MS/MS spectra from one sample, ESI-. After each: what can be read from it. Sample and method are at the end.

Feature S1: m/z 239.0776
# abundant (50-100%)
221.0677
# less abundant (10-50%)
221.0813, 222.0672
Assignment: Ion C8H15O8-, likely [M-H]- of C8H16O8; structure open. A better scan would help confirm this. (p = 0.78). tR 817 s.
Peak assignments: 221.0677 C8H13O7- (H2O lost)

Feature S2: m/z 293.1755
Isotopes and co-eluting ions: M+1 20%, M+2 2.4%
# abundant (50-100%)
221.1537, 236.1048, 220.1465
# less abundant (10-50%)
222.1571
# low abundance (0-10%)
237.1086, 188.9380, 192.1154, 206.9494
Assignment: The ion is C17H25O4-. tR 825 s.

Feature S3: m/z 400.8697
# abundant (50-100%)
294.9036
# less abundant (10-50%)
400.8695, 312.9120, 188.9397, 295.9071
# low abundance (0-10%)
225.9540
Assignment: Reads as inorganic or metal-containing ion. (p = 0.80). tR 729 s.

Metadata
Instrument: Bruker timsTOF
Run type: blank
Dataset: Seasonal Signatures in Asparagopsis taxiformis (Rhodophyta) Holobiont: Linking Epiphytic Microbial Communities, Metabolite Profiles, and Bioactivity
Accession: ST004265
